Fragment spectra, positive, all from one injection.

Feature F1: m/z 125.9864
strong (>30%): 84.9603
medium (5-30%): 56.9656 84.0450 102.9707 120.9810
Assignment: Probably not a sample metabolite as such: calcium adduct ion, CaC3H4NO2+. Retention time: 4.5 min.

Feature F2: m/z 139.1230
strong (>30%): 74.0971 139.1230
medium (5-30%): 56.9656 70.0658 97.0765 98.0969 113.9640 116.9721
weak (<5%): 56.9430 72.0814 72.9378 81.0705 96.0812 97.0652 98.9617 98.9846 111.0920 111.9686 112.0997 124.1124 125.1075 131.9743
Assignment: Precursor loses C2H4 to 111.0920, C3H6 to 97.0765. Ion formula probably C8H15N2+. This spectrum alone may not be enough to confirm it. Retention time: 4.6 min.

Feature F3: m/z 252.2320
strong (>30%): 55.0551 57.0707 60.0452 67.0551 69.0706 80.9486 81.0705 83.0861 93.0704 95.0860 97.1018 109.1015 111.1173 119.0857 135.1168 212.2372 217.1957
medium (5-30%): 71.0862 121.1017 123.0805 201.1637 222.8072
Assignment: Precursor loses H2O + NH3 to 217.1957. Fragments: 95.0860 C7H11+, 81.0705 C6H9+, 69.0706 C5H9+. Likely formula C16H29NO ([M+H]+, ion C16H30NO+). Retention time: 4.5 min.

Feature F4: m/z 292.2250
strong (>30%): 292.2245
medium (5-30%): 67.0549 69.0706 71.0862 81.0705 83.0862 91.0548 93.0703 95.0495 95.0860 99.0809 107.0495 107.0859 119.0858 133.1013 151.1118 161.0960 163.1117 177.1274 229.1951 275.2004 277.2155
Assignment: Low-mass fragments fit 99.0809 C6H11O+, 95.0860 C7H11+, 81.0705 C6H9+. No confident formula. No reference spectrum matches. Retention time: 4.6 min.

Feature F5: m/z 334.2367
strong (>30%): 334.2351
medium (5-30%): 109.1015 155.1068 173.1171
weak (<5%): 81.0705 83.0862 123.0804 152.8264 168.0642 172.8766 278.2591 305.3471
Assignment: Low-mass fragments fit 155.1068 C9H15O2+, 109.1015 C8H13+, 83.0862 C6H11+. No confident formula. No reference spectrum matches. Retention time: 4.6 min.

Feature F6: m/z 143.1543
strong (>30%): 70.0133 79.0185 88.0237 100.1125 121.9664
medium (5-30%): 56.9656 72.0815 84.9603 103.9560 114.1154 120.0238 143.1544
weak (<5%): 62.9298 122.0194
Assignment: Likely formula C8H18N2 ([M+H]+, ion C8H19N2+). Some main peaks are unassigned, so the spectrum may be mixed. Retention time: 4.6 min.

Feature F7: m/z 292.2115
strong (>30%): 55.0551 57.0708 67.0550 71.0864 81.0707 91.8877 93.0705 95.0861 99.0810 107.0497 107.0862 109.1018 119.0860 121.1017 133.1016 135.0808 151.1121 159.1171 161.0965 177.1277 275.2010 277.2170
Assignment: Low-mass fragments fit 133.1016 C10H13+, 119.0860 C9H11+, 95.0861 C7H11+. No confident formula. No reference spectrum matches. Retention time: 4.6 min.

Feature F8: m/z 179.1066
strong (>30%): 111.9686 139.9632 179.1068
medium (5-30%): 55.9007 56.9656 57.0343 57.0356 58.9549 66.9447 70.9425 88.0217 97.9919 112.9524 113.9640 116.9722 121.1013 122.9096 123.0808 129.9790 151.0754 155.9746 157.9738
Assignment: Ion formula C11H15O2+; adduct and structure open. A better scan would help confirm this. Some main peaks are unassigned, so the spectrum may be mixed. Retention time: 4.5 min.

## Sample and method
Sample origin: Homo sapiens
Mass spectrometer: Q Exactive
Study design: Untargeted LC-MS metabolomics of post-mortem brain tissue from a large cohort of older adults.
Sample metadata: material: brain tissue
Study: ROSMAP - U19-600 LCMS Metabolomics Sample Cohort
Tags: brain
